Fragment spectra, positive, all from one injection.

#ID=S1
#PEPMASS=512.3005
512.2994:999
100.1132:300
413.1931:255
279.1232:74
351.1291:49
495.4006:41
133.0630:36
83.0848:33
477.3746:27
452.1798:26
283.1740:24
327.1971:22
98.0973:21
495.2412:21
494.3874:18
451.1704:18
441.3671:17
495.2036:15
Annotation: By mass alone: 100.1132 C6H14N+, 98.0973 C6H12N+, 83.0848 C6H11+. RT 0.9 min.

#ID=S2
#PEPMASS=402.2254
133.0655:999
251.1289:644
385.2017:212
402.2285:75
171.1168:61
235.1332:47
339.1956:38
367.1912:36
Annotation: Best ion formula, uncertain: C23H32NO5+. RT 0.9 min.
Peaks:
  402.2285 C23H32NO5+ precursor
  385.2017 C23H29O5+ (loss of NH3)
  251.1289 C14H19O4+
  235.1332 C14H19O3+
  171.1168 C13H15+
  133.0655 C9H9O+

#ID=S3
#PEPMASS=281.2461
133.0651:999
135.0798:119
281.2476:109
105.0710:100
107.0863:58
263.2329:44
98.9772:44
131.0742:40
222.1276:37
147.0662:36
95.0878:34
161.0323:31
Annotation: The ion is C18H33O2+. This scan alone may not settle the call. RT 0.9 min.

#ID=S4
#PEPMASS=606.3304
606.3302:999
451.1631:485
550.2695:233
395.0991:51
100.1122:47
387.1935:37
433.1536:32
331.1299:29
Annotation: Mass differences fit C4H8 to 550.2695. By mass alone: 100.1122 C6H14N+. Tentative formulas, best first: C29H52NO10S+ (score 0.26, explains 96%). RT 0.9 min.

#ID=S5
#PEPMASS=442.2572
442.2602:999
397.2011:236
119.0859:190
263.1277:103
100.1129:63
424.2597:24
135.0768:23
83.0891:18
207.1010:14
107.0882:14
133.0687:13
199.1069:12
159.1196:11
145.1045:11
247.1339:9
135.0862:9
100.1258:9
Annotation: Best ion formula, uncertain: C26H36NO5+. RT 0.9 min.
Peaks:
  442.2602 C26H36NO5+ precursor
  397.2011 C24H29O5+ (loss of C2H7N)
  263.1277 C15H19O4+
  207.1010 C12H15O3+
  119.0859 C9H11+
  100.1129 C6H14N+

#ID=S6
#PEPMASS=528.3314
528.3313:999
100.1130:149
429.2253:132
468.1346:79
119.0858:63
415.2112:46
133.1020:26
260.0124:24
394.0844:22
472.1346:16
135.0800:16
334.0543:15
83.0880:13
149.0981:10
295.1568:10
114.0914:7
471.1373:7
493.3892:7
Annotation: By mass alone: 133.1020 C10H13+, 119.0858 C9H11+, 100.1130 C6H14N+. RT 0.9 min.

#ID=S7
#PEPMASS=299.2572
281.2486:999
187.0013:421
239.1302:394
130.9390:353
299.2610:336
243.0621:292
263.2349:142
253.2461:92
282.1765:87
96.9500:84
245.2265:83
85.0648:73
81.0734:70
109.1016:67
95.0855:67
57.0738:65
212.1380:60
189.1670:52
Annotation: The ion is C18H35O3+. This scan alone may not settle the call. RT 0.9 min.

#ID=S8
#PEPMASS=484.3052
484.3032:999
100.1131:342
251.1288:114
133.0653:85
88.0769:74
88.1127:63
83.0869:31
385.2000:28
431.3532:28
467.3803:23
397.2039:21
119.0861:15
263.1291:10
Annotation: Tentative formulas, best first: C29H42NO5+ (score 0.52, explains 58%). The first would be C29H41NO5 as [M+H]+. Assuming C29H42NO5+: main product ions: 385.2000 C23H29O5+, 251.1288 C14H19O4+, 133.0653 C9H9O+, 119.0861 C9H11+, 100.1131 C6H14N+, 88.1127 C5H14N+. RT 0.9 min.

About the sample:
Species: Homo sapiens
Clinical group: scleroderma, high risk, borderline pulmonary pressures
Treatment: peak exercise
Material: plasma
Method: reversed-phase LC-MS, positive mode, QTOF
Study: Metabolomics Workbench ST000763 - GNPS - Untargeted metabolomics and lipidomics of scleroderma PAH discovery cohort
